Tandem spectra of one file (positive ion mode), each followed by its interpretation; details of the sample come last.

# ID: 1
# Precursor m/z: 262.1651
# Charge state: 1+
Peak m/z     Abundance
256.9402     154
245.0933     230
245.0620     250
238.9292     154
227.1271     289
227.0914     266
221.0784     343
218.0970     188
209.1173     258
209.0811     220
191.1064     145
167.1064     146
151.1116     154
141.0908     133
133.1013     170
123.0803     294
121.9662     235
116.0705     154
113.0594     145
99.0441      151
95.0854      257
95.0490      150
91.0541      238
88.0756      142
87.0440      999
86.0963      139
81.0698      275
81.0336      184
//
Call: C12H24NO5+; most likely C12H20O5 as [M+NH4]+. No structure assigned. A better scan would help confirm this. Confidence 0.89. Observed at 97 s.
Peak formulas, by exact mass: 81.0336 C5H5O+ (loss of C7H19NO4) | 81.0698 C6H9+ (loss of C6H15NO5) | 87.0440 C4H7O2+ (loss of C8H17NO3) | 91.0541 C7H7+ (loss of C5H17NO5) | 95.0490 C6H7O+ (loss of C6H17NO4) | 95.0854 C7H11+ (loss of C5H13NO5) | 99.0441 C5H7O2+ (loss of C7H17NO3) | 113.0594 C6H9O2+ (loss of C6H15NO3) | 123.0803 C8H11O+ (loss of C4H13NO4) | 133.1013 C10H13+ (loss of C2H11NO5) | 141.0908 C8H13O2+ (loss of C4H11NO3) | 151.1116 C10H15O+ (loss of C2H9NO4) | 167.1064 C10H15O2+ (loss of C2H9NO3) | 191.1064 C12H15O2+ (loss of H9NO3) | 209.1173 C12H17O3+ (loss of 2 H2O + NH3) | 227.1271 C12H19O4+ (loss of H2O + NH3)

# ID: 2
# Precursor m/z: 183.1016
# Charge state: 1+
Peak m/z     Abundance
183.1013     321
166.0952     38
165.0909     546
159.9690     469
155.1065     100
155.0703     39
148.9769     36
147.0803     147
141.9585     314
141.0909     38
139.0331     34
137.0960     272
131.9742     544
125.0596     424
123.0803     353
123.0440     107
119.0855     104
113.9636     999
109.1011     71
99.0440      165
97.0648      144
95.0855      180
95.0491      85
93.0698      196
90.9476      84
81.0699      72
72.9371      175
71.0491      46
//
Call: C10H15O3+; most likely C10H14O3 as [M+H]+. No structure assigned. Confidence 0.80. Observed at 93 s.
Peak formulas, by exact mass: 71.0491 C4H7O+ (loss of C6H8O2) | 81.0699 C6H9+ (loss of C4H6O3) | 93.0698 C7H9+ (loss of C3H6O3) | 95.0491 C6H7O+ (loss of C4H8O2) | 95.0855 C7H11+ (loss of C3H4O3) | 97.0648 C6H9O+ (loss of C4H6O2) | 99.0440 C5H7O2+ (loss of C5H8O) | 109.1011 C8H13+ (loss of C2H2O3) | 119.0855 C9H11+ (loss of CH2O2 + H2O) | 123.0440 C7H7O2+ (loss of C3H8O) | 123.0803 C8H11O+ (loss of C2H4O2) | 125.0596 C7H9O2+ (loss of C3H6O) | 137.0960 C9H13O+ (loss of CH2O2) | 147.0803 C10H11O+ (loss of 2 H2O) | 155.1065 C9H15O2+ (loss of CO) | 165.0909 C10H13O2+ (loss of H2O) | 183.1013 C10H15O3+ (precursor)

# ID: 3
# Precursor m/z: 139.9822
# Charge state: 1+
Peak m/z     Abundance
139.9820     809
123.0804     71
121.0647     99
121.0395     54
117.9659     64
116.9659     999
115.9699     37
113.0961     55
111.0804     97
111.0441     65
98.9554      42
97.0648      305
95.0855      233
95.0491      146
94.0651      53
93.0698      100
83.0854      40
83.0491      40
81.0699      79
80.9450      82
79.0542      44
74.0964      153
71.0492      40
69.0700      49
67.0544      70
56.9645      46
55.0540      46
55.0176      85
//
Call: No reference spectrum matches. No confident formula. Observed at 94 s.

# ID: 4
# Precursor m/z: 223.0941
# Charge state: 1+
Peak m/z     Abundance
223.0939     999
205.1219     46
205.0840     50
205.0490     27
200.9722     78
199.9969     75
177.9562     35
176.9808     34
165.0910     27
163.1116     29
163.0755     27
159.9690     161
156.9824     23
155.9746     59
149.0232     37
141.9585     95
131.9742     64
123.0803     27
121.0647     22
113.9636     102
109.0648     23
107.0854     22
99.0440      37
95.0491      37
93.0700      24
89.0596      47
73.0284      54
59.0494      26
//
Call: The ion is C10H16NaO4+. Another ion of the same compound would help confirm this. Observed at 95 s.

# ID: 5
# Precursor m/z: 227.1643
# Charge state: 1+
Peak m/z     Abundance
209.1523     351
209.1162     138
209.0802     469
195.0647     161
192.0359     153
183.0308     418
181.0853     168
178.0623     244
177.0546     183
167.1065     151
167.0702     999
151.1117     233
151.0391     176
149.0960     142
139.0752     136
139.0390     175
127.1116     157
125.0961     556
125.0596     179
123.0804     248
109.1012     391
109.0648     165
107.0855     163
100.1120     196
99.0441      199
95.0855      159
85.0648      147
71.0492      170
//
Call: C13H23O3+; most likely C13H22O3 as [M+H]+. No structure assigned. Observed at 93 s.

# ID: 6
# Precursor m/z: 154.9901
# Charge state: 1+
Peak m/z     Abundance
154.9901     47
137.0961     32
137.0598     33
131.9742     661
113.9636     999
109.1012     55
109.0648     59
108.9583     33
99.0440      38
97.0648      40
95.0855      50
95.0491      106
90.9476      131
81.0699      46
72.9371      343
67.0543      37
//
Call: Reads as inorganic or metal-containing ion. Confidence 0.80. Observed at 94 s.

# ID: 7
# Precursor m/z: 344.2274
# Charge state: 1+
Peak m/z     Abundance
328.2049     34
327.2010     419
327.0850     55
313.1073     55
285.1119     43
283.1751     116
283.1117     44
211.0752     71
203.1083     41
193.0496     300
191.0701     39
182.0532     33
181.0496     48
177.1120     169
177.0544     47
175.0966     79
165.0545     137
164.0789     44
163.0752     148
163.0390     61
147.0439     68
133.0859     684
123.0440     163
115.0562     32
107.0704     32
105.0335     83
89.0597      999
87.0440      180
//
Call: [M+NH4]+ of C14H30O8, probably heptaethylene glycol, OCCOCCOCCOCCOCCOCCOCCO. Confidence 0.79. Observed at 96 s.
Ranked candidates for C14H30O8 [M+NH4]+: heptaethylene glycol, OCCOCCOCCOCCOCCOCCOCCO, p=0.79 | something else, p=0.21
Peak formulas, by exact mass: 87.0440 C4H7O2+ | 89.0597 C4H9O2+ from *CCOCCO | 105.0335 C7H5O+ | 123.0440 C7H7O2+ | 133.0859 C6H13O3+ from *CCOCCOCCO | 147.0439 C9H7O2+ (loss of C5H27NO6) | 163.0752 C10H11O2+ (loss of C4H23NO6) | 165.0545 C9H9O3+ (loss of C5H25NO5) | 175.0966 C8H15O4+ (loss of C6H19NO4) | 177.1120 C8H17O4+ from *CCOCCOCCOCCO | 283.1751 C12H27O7+ from *OCCOCCOCCOCCOCCOCCO | 327.2010 C14H31O8+ (loss of NH3)

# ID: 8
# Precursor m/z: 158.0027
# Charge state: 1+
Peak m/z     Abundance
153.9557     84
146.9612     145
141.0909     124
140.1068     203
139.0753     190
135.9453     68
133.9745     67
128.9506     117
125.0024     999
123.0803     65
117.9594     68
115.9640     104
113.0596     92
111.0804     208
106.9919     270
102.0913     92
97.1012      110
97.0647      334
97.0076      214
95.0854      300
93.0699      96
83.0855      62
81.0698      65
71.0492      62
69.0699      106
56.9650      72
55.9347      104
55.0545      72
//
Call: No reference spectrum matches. No confident formula. Observed at 94 s.

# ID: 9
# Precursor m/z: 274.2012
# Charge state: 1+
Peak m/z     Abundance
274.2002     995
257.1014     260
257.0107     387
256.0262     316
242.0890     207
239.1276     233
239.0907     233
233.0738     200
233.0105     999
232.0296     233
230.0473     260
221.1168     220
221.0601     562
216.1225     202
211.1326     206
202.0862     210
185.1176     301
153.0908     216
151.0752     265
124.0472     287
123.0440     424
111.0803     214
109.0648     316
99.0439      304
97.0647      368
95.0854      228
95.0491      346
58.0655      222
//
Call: Best ion formula, uncertain: C14H28NO4+. Observed at 93 s.

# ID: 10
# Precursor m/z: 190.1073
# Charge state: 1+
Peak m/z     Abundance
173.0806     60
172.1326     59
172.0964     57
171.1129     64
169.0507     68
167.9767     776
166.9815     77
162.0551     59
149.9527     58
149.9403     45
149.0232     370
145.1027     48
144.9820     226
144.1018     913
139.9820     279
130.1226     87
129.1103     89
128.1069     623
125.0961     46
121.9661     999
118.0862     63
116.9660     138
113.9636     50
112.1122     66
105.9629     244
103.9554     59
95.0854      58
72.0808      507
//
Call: The ion is C8H16NO4+. Much of the strong signal is not assigned to this ion. Observed at 94 s.

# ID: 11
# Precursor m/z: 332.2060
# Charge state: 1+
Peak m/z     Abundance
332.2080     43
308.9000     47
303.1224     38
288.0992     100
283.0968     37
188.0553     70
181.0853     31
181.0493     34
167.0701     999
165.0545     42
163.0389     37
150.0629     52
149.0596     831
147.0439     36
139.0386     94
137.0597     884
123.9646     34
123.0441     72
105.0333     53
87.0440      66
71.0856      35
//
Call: Best ion formula, uncertain: C16H30NO6+. A better scan would help confirm this. Confidence 0.69. Observed at 93 s.
Peak formulas, by exact mass: 87.0440 C4H7O2+ | 105.0333 C7H5O+ | 123.0441 C7H7O2+ | 137.0597 C8H9O2+ (loss of C8H21NO4) | 139.0386 C7H7O3+ (loss of C9H23NO3) | 149.0596 C9H9O2+ (loss of C7H21NO4) | 165.0545 C9H9O3+ (loss of C7H21NO3) | 167.0701 C9H11O3+ (loss of C7H19NO3) | 188.0553 C7H10NO5+ (loss of C9H20O) | 332.2080 C16H30NO6+ (precursor)

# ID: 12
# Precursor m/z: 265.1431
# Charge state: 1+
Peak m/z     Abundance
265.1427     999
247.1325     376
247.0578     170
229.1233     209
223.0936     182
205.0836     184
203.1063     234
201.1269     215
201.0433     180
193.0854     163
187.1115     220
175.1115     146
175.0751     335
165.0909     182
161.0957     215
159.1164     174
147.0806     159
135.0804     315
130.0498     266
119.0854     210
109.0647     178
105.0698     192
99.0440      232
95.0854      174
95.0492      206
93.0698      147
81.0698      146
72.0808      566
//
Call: The ion is C15H21O4+. Confidence 1.00. Observed at 95 s.
Peak formulas, by exact mass: 81.0698 C6H9+ (loss of C9H12O4) | 93.0698 C7H9+ (loss of C8H12O4) | 95.0492 C6H7O+ (loss of C9H14O3) | 95.0854 C7H11+ (loss of C8H10O4) | 99.0440 C5H7O2+ (loss of C10H14O2) | 105.0698 C8H9+ (loss of C7H12O4) | 109.0647 C7H9O+ (loss of C8H12O3) | 119.0854 C9H11+ (loss of C6H10O4) | 135.0804 C9H11O+ (loss of C6H10O3) | 147.0806 C10H11O+ (loss of C5H10O3) | 159.1164 C12H15+ (loss of C3H6O4) | 161.0957 C11H13O+ (loss of C4H8O3) | 165.0909 C10H13O2+ (loss of C5H8O2) | 175.0751 C11H11O2+ (loss of C4H10O2) | 175.1115 C12H15O+ (loss of C3H6O3) | 187.1115 C13H15O+ (loss of C2H6O3) | 193.0854 C11H13O3+ (loss of C4H8O) | 201.1269 C14H17O+ (loss of CH2O2 + H2O) | 203.1063 C13H15O2+ (loss of C2H6O2) | 247.1325 C15H19O3+ (loss of H2O) | 265.1427 C15H21O4+ (precursor)

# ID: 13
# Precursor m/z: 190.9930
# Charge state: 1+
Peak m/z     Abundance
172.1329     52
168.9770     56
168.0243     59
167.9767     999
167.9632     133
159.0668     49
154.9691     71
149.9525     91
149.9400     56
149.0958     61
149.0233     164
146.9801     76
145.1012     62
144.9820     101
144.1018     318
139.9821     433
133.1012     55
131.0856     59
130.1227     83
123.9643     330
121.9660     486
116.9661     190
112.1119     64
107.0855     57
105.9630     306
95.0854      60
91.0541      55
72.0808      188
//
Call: Reads as inorganic or metal-containing ion. A better scan would help confirm this. Confidence 0.78. Observed at 96 s.

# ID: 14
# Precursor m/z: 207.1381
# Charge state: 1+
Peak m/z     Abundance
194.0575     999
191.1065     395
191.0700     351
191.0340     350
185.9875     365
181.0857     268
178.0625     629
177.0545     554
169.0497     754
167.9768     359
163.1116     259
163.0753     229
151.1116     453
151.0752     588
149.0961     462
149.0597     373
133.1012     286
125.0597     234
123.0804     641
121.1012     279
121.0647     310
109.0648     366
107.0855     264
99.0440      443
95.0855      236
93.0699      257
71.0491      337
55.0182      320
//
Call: The ion is C13H19O2+. A better scan would help confirm this. Confidence 0.98. Observed at 96 s.
Peak formulas, by exact mass: 55.0182 C3H3O+ (loss of C10H16O) | 71.0491 C4H7O+ (loss of C9H12O) | 93.0699 C7H9+ (loss of C6H10O2) | 95.0855 C7H11+ (loss of C6H8O2) | 99.0440 C5H7O2+ (loss of C8H12) | 107.0855 C8H11+ (loss of C5H8O2) | 109.0648 C7H9O+ (loss of C6H10O) | 121.0647 C8H9O+ (loss of C5H10O) | 121.1012 C9H13+ (loss of C4H6O2) | 123.0804 C8H11O+ (loss of C5H8O) | 125.0597 C7H9O2+ (loss of C6H10) | 133.1012 C10H13+ (loss of C3H6O2) | 149.0597 C9H9O2+ (loss of C4H10) | 149.0961 C10H13O+ (loss of C3H6O) | 151.0752 C9H11O2+ (loss of C4H8) | 151.1116 C10H15O+ (loss of C3H4O) | 163.0753 C10H11O2+ (loss of C3H8) | 163.1116 C11H15O+ (loss of C2H4O) | 191.1065 C12H15O2+ (loss of CH4)

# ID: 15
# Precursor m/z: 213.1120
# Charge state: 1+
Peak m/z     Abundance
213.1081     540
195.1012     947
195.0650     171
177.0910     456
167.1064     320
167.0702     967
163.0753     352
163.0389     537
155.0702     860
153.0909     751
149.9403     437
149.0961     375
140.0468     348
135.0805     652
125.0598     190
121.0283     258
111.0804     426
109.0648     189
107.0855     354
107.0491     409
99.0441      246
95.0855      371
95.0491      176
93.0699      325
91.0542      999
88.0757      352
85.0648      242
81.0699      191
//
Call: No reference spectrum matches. No confident formula. Mass differences fit H2O to 195.1012, 2 H2O to 177.0910, C2H6O to 167.0702, C2H4O2 to 153.0909. Low-mass fragments fit 155.0702 C8H11O3+, 149.0961 C10H13O+, 135.0805 C9H11O+, 125.0598 C7H9O2+, 111.0804 C7H11O+, 109.0648 C7H9O+, 107.0855 C8H11+, 107.0491 C7H7O+, 99.0441 C5H7O2+, 95.0855 C7H11+, 95.0491 C6H7O+, 93.0699 C7H9+, 91.0542 C7H7+, 88.0757 C4H10NO+, 85.0648 C5H9O+, 81.0699 C6H9+. Commonly read as 91.0542 (benzyl or tropylium), though other structures fit. Observed at 97 s.

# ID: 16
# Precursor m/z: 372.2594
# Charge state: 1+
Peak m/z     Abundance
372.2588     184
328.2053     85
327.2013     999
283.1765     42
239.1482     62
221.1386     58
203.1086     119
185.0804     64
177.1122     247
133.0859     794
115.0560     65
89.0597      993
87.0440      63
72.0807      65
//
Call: C16H38NO8+; most likely C16H34O8 as [M+NH4]+. No structure assigned. Class: Organooxygen compounds. Confidence 0.86. Observed at 97 s.
Ranked candidates for C16H34O8 [M+NH4]+: CCOCCOCCOCCOCCOCCOCCOCCO, p=0.30 | CCC(O)COCCOCCOCCOCCOCCOCCO, p=0.05 | something else, p=0.65
Peak formulas, by exact mass: 87.0440 C4H7O2+ | 89.0597 C4H9O2+ | 133.0859 C6H13O3+ | 177.1122 C8H17O4+ (loss of C8H21NO4) | 185.0804 C9H13O4+ (loss of C7H25NO4) | 239.1482 C10H23O6+ (loss of C6H15NO2) | 327.2013 C14H31O8+ (loss of C2H7N) | 372.2588 C16H38NO8+ (precursor)

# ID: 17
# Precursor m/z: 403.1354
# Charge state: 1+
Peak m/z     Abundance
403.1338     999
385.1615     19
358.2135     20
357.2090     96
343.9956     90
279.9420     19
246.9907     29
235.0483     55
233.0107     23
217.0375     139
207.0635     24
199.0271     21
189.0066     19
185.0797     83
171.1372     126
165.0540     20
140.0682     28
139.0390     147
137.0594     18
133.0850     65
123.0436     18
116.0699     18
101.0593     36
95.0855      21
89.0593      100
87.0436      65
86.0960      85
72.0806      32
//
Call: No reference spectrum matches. No confident formula. Low-mass fragments fit 139.0390 C7H7O3+, 116.0699 C5H10NO2+, 95.0855 C7H11+, 89.0593 C4H9O2+, 87.0436 C4H7O2+, 86.0960 C5H12N+, 72.0806 C4H10N+. Commonly read as 89.0593 (polyethylene glycol unit), 86.0960 (leucine or isoleucine immonium), though other structures fit. Observed at 94 s.

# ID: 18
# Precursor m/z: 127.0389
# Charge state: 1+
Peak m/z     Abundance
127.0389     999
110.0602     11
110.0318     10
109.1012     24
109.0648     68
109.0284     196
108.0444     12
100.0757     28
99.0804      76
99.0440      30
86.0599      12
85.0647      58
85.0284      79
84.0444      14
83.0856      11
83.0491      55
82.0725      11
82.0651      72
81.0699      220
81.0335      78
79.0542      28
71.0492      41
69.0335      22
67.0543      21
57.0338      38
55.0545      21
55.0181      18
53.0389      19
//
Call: The ion is C6H7O3+. Observed at 95 s.

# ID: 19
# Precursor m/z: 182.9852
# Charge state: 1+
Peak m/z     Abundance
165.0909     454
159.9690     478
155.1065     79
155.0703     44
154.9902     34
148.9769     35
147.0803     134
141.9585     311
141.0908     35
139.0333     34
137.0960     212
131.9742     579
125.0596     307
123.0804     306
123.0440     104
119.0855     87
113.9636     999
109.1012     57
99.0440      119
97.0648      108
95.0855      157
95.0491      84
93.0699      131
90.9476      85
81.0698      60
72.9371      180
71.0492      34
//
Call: Likely iron adduct ion: FeC5H7N2O2+. Confidence 0.93. Observed at 97 s.

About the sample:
Source given for the study: built environment
Instrument: Q Exactive
Study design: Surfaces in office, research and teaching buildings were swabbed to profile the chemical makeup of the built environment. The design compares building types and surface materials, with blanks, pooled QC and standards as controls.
Surface location: building_door_handle
Setting: teaching building
Extract: 50% ethanol
Method: C18 positive ESI Q Exactive Plus
Material: metal surface swab
Data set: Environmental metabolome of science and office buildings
Tags: built environment
